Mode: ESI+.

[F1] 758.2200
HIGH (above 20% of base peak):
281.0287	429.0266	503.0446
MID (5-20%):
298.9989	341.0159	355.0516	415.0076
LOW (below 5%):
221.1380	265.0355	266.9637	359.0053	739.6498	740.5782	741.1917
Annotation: Likely siloxane background ion. A better scan would help confirm this. Estimated probability 0.93. It comes off at 22.6 min.

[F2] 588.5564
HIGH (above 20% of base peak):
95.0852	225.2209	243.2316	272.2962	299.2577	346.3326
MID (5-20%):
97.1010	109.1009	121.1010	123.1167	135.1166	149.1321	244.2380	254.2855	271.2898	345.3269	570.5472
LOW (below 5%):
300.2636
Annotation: By mass alone: 135.1166 C10H15+, 123.1167 C9H15+, 121.1010 C9H13+, 109.1009 C8H13+, 95.0852 C7H11+. It comes off at 22.7 min.

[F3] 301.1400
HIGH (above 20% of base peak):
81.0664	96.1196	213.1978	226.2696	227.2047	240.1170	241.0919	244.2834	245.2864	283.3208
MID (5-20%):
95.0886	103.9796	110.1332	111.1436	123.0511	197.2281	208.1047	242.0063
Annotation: Ion formula probably C16H22NaO4+. Another ion of the same compound would help confirm this. It comes off at 22.7 min.

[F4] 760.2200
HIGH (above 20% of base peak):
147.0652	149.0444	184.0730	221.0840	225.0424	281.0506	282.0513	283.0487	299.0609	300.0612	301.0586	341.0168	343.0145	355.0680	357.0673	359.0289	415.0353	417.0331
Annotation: By mass alone: 149.0444 C5H9O5+, 147.0652 C6H11O4+. It comes off at 22.7 min.

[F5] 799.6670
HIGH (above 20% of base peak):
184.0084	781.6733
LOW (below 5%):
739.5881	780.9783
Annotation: Ion formula C46H92N2O6P+; adduct and structure open. A better scan would help confirm this. It comes off at 22.9 min.

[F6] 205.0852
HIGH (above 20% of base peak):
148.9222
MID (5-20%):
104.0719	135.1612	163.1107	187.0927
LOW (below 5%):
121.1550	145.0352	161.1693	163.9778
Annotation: Ion formula probably C12H13O3+. A better scan would help confirm this. Much of the strong signal is not assigned to this ion. It comes off at 22.9 min.

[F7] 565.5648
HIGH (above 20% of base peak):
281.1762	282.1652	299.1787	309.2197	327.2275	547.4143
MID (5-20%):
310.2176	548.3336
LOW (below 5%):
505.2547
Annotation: Ion formula C36H73N2O2+; adduct and structure open. A better scan would help confirm this. It comes off at 22.9 min.

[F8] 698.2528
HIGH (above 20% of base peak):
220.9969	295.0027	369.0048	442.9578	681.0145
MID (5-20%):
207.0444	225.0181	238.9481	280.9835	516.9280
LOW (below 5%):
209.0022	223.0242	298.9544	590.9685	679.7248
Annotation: Likely siloxane background ion. A better scan would help confirm this. Estimated probability 0.93. It comes off at 23.0 min.

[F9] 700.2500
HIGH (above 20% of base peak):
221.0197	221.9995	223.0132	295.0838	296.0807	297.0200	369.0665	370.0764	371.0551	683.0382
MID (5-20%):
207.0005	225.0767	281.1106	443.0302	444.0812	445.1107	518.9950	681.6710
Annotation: Likely siloxane background ion. A better scan would help confirm this. Estimated probability 0.93. It comes off at 23.0 min.

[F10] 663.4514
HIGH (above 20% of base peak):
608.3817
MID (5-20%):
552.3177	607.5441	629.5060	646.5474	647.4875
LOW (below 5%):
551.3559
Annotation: Ion formula C42H64O4P+; adduct and structure open. A better scan would help confirm this. Much of the strong signal is not assigned to this ion. It comes off at 23.1 min.

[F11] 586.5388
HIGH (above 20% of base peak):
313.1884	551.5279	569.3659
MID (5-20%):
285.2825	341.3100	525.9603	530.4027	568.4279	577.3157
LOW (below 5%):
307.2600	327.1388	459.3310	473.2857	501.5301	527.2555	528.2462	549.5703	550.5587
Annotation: Ion formula probably C35H72NO5+. It comes off at 23.2 min.

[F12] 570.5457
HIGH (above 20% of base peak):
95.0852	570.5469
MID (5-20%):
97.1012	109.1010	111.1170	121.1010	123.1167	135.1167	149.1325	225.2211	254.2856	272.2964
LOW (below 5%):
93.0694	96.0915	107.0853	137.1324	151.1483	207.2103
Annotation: By mass alone: 135.1167 C10H15+, 123.1167 C9H15+, 121.1010 C9H13+, 109.1010 C8H13+, 95.0852 C7H11+. It comes off at 23.2 min.

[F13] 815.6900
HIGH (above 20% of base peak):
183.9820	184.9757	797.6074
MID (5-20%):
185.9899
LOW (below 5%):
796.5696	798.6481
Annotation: Ion formula probably C47H94N2O6P+. The selected precursor is its M+2 isotope peak. It comes off at 23.2 min.

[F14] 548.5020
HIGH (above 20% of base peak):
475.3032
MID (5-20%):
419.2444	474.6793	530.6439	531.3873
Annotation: Ion formula C35H66NO3+; adduct and structure open. A better scan would help confirm this. Much of the strong signal is not assigned to this ion. It comes off at 23.3 min.

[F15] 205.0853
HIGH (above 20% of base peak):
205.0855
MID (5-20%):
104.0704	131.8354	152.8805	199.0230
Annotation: Ion formula probably C12H13O3+. It comes off at 23.3 min.

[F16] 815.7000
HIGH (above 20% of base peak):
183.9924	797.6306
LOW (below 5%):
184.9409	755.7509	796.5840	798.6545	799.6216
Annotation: A weak lead: SM 42:1;O2, C47H95N2O6P, [M+H]+. A better scan would help confirm this. Estimated probability 0.70. It comes off at 23.6 min.

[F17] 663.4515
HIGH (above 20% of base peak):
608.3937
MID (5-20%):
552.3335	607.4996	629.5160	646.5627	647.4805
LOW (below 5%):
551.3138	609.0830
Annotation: Ion formula C42H64O4P+; adduct and structure open. A better scan would help confirm this. It comes off at 23.6 min.

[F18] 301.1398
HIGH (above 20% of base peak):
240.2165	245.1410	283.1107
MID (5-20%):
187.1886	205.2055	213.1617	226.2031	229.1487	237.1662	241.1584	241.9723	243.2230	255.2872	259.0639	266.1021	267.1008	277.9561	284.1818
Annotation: Ion formula probably C16H22NaO4+. A better scan would help confirm this. It comes off at 23.6 min.

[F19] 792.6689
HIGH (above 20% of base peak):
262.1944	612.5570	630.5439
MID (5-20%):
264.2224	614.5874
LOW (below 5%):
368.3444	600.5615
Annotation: A weak lead: HexCer 42:2;O2, C48H91NO8, [M+H-H2O]+. A better scan would help confirm this. Estimated probability 0.57. It comes off at 23.6 min.

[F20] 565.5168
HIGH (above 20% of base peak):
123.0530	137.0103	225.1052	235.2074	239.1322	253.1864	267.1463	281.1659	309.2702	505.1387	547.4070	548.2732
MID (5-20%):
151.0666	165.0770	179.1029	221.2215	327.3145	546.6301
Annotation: Ion formula C36H69O4+; adduct and structure open. A better scan would help confirm this. It comes off at 23.7 min.

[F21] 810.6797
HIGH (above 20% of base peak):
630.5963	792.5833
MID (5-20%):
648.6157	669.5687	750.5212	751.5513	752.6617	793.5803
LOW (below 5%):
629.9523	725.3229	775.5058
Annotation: Ion formula C48H92NO8+; adduct and structure open. A better scan would help confirm this. Much of the strong signal is not assigned to this ion. It comes off at 23.7 min.

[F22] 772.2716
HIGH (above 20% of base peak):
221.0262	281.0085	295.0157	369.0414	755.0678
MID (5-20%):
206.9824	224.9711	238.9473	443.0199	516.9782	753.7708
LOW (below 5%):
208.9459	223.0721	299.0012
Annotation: Likely siloxane background ion. A better scan would help confirm this. Estimated probability 0.93. It comes off at 23.8 min.

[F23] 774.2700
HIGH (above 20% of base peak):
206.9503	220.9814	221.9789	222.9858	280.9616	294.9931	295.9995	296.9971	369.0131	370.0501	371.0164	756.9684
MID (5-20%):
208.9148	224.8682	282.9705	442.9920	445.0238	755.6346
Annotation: Likely siloxane background ion. A better scan would help confirm this. Estimated probability 0.93. It comes off at 23.8 min.

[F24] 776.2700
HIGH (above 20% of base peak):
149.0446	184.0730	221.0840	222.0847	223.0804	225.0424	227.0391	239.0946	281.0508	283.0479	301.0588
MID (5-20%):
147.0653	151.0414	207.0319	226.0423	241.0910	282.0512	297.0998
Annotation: By mass alone: 149.0446 C5H9O5+, 147.0653 C6H11O4+. It comes off at 23.8 min.

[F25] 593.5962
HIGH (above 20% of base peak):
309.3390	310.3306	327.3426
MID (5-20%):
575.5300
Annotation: Ion C38H77N2O2+, likely [M+H]+ of C38H76N2O2; structure open. Likely class: Fatty Acyls. Estimated probability 0.81. It comes off at 23.9 min.
Chance of each structure for C38H76N2O2 [M+H]+: 0.48 CCCCCCCCCCCCCCCCCC(=O)NCCNC(=O)CCCCCCCCCCCCCCCCC; 0.52 none of these

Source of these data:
Instrument: LTQ Velos ETD
This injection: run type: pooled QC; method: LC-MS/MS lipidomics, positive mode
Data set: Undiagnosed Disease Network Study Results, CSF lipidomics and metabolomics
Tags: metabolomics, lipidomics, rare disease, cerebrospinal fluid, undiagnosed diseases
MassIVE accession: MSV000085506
